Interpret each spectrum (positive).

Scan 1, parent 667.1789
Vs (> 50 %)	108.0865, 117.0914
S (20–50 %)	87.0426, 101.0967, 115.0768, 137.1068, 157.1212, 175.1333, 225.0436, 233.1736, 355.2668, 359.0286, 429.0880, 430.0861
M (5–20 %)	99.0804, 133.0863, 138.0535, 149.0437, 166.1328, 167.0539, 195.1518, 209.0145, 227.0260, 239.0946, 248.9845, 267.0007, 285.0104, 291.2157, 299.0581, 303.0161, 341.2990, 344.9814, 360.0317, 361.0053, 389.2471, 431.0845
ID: Likely siloxane background ion. A better scan would help confirm this. (p = 0.93). Retention time: 509 s.

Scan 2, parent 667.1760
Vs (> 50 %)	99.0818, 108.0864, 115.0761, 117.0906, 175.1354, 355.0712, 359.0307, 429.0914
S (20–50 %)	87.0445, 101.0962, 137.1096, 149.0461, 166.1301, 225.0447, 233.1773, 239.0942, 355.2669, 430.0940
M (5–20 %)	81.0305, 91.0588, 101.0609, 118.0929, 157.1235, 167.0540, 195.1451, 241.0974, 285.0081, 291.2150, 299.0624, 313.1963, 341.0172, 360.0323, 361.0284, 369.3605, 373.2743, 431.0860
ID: Likely siloxane background ion. A better scan would help confirm this. (p = 0.93). Retention time: 511 s.

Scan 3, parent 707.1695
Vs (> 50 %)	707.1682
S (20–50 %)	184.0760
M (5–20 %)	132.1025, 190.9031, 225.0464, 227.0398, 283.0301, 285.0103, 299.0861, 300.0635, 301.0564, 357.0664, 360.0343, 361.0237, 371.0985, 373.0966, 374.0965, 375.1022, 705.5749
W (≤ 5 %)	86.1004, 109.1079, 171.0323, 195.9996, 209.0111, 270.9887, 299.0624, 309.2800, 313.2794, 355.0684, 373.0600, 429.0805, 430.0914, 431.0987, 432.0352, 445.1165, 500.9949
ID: Low-mass fragments fit 132.1025 C6H14NO2+. No confident formula. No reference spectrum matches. Retention time: 511 s.

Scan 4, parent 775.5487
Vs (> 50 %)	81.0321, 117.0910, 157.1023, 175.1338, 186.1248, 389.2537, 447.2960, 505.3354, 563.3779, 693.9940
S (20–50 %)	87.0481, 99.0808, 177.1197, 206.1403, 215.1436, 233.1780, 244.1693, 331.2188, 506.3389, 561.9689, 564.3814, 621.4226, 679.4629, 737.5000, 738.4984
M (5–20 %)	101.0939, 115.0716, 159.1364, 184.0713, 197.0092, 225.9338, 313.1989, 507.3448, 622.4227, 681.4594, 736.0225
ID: Low-mass fragments fit 157.1023 C12H13+. No confident formula. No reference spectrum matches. Retention time: 511 s.

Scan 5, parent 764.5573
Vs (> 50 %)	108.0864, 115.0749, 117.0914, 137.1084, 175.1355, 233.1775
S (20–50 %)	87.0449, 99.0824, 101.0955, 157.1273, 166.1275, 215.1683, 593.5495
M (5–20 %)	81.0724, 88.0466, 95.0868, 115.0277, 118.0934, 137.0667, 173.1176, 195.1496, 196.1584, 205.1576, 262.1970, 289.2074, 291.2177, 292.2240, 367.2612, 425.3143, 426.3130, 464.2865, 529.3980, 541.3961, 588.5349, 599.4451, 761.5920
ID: Best ion formula, uncertain: C44H79NO7P+. A better scan would help confirm this. Retention time: 511 s.

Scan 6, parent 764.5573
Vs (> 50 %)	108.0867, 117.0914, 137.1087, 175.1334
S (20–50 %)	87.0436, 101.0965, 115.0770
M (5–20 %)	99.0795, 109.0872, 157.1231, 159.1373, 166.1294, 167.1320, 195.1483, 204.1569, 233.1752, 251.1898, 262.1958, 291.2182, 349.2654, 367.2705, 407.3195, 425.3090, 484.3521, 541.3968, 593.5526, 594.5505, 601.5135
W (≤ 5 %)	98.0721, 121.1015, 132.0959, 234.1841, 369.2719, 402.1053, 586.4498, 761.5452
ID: Best ion formula, uncertain: C44H79NO7P+. A better scan would help confirm this. (p = 0.67). Retention time: 512 s.
Assigned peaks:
87.0436 C4H7O2+
101.0965 C6H13O+
117.0914 C6H13O2+
121.1015 C9H13+
157.1231 C9H17O2+
175.1334 C9H19O3+
233.1752 C12H25O4+
251.1898 C15H25NO2+•
425.3090 C28H41O3+
593.5526 C38H73O4+ loss of C6H6NO3P
594.5505 C37H72NO4+ loss of C7H7O3P

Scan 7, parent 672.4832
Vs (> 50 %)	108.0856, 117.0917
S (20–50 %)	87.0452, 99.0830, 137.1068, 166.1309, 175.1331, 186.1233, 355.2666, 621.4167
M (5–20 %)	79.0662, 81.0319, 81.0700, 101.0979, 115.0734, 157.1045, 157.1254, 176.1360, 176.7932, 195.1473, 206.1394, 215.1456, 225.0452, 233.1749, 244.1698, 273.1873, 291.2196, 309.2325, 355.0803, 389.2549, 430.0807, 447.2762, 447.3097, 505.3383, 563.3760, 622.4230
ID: Low-mass fragments fit 117.0917 C6H13O2+, 87.0452 C4H7O2+, 81.0700 C6H9+. No confident formula. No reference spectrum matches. Retention time: 512 s.

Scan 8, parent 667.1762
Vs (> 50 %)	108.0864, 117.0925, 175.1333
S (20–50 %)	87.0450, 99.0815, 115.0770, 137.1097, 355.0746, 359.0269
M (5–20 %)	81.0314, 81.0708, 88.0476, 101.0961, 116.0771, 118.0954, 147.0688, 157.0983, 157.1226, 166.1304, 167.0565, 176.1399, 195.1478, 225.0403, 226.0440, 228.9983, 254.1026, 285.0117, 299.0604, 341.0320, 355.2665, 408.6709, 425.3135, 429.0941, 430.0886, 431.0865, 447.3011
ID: Likely siloxane background ion. A better scan would help confirm this. (p = 0.93). Retention time: 512 s.

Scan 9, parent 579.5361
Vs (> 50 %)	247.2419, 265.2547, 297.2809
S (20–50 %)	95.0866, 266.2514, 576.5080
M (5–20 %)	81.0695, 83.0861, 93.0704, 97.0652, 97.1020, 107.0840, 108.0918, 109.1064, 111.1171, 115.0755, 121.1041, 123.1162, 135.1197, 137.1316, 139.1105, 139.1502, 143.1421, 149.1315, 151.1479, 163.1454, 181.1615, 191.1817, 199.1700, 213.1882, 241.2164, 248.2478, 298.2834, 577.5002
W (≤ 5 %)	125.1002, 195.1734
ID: Best ion formula, uncertain: C37H71O4+. A better scan would help confirm this. (p = 0.80). Retention time: 513 s.
Assigned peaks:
81.0695 C6H9+
83.0861 C6H11+
93.0704 C7H9+
95.0866 C7H11+
97.0652 C6H9O+
97.1020 C7H13+
111.1171 C8H15+
115.0755 C6H11O2+
151.1479 C11H19+
199.1700 C12H23O2+
241.2164 C15H29O2+
265.2547 C18H33O+
297.2809 C19H37O2+

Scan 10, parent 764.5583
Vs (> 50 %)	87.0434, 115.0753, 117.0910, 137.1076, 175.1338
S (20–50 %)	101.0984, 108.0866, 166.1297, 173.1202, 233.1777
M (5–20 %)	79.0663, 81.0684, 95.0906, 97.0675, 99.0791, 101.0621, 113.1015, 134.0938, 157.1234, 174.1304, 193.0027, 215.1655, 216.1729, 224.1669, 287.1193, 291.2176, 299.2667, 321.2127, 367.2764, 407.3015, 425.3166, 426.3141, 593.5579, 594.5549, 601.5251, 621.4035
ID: Best ion formula, uncertain: C44H79NO7P+. A better scan would help confirm this. (p = 0.66). Retention time: 513 s.
Assigned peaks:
115.0753 C6H11O2+
117.0910 C6H13O2+
157.1234 C9H17O2+
173.1202 C12H15N+•
175.1338 C9H19O3+
215.1655 C12H23O3+
233.1777 C15H23NO+•
426.3141 C24H45NO3P+
593.5579 C41H71NO+•

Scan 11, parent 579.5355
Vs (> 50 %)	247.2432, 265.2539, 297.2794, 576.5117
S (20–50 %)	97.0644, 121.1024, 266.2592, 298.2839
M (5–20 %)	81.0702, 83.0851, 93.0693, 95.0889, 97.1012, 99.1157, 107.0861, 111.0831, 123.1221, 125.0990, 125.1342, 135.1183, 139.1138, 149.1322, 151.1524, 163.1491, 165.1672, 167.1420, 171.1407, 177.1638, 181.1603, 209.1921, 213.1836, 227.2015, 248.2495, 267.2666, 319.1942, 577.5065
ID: Best ion formula, uncertain: C37H71O4+. (p = 0.61). Retention time: 514 s.
Assigned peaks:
81.0702 C6H9+
83.0851 C6H11+
93.0693 C7H9+
97.0644 C6H9O+
97.1012 C7H13+
107.0861 C8H11+
121.1024 C9H13+
135.1183 C10H15+
149.1322 C11H17+
163.1491 C12H19+
177.1638 C13H21+
181.1603 C12H21O+
227.2015 C14H27O2+
247.2432 C18H31+
265.2539 C18H33O+
297.2794 C19H37O2+

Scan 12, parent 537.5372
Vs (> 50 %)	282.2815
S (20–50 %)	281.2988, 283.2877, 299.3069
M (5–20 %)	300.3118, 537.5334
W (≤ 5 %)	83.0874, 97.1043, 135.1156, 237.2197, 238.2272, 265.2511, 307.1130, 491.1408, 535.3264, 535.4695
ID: Likely formula C34H68N2O2 ([M+H]+, ion C34H69N2O2+). A better scan would help confirm this. (p = 0.76). Retention time: 514 s.
Assigned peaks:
282.2815 C18H36NO+
299.3069 C18H39N2O+
537.5334 precursor
Structure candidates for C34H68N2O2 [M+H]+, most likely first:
22% N-[2-(hexadecanoylamino)ethyl]hexadecanamide, CCCCCCCCCCCCCCCC(=O)NCCNC(=O)CCCCCCCCCCCCCCC
4% 2-hexyl-N-[2-(2-hexyldecanoylamino)ethyl]decanamide, CCCCCCCCC(CCCCCC)C(=O)NCCNC(=O)C(CCCCCC)CCCCCCCC
74% other

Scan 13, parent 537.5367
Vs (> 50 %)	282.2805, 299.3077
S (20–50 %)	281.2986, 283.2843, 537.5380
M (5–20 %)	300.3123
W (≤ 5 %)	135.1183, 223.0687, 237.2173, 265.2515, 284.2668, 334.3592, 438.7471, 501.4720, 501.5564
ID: Likely formula C34H68N2O2 ([M+H]+, ion C34H69N2O2+). A better scan would help confirm this. (p = 0.74). Retention time: 515 s.
Assigned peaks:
282.2805 C18H36NO+
299.3077 C18H39N2O+
537.5380 precursor
Structure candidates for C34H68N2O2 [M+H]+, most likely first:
18% N-[2-(hexadecanoylamino)ethyl]hexadecanamide, CCCCCCCCCCCCCCCC(=O)NCCNC(=O)CCCCCCCCCCCCCCC
4% 2-hexyl-N-[2-(2-hexyldecanoylamino)ethyl]decanamide, CCCCCCCCC(CCCCCC)C(=O)NCCNC(=O)C(CCCCCC)CCCCCCCC
78% other

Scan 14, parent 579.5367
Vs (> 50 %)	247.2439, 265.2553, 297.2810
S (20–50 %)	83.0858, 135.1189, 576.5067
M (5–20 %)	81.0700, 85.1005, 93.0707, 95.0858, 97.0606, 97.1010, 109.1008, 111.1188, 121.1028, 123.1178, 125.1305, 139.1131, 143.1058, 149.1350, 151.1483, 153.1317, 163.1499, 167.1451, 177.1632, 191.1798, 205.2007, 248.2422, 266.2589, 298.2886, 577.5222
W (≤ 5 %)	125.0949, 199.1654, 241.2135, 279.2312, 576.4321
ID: Best ion formula, uncertain: C37H71O4+. A better scan would help confirm this. (p = 0.80). Retention time: 515 s.
Assigned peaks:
81.0700 C6H9+
83.0858 C6H11+
93.0707 C7H9+
95.0858 C7H11+
97.1010 C7H13+
109.1008 C8H13+
123.1178 C9H15+
139.1131 C9H15O+
151.1483 C11H19+
163.1499 C12H19+
191.1798 C14H23+
247.2439 C18H31+
297.2810 C19H37O2+

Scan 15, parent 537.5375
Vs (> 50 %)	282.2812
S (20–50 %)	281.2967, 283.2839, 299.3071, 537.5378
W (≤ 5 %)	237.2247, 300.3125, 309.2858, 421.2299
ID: Tentatively N-[2-(hexadecanoylamino)ethyl]hexadecanamide, CCCCCCCCCCCCCCCC(=O)NCCNC(=O)CCCCCCCCCCCCCCC or a related isomer (C34H68N2O2, [M+H]+). Likely class: Fatty Acyls. (p = 0.67). Retention time: 516 s.
Assigned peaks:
281.2967 C18H37N2+
282.2812 C18H36NO+
299.3071 C18H39N2O+
537.5378 precursor
Structure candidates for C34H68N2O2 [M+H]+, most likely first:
67% N-[2-(hexadecanoylamino)ethyl]hexadecanamide, CCCCCCCCCCCCCCCC(=O)NCCNC(=O)CCCCCCCCCCCCCCC
33% other

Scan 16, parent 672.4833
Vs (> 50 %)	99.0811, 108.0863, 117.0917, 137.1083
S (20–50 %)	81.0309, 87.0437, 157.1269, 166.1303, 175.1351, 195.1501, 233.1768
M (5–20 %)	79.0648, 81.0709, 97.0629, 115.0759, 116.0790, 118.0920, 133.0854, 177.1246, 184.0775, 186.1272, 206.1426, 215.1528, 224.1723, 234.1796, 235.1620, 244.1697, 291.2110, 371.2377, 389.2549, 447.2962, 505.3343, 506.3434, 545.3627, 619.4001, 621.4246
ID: Low-mass fragments fit 137.1083 C8H13N2+, 117.0917 C6H13O2+, 115.0759 C6H11O2+, 99.0811 C6H11O+, 87.0437 C4H7O2+, 81.0709 C6H9+. No confident formula. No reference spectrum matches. Retention time: 516 s.

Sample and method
Source: Homo sapiens
Acquired on: maXis
Extract: ethanol extraction
Clinical group: rotavirus vaccine non-responder
Recent antibiotic use: Never
Material: stool
Study: CMI - UVA Fecal Metabolomics 10.11.2018
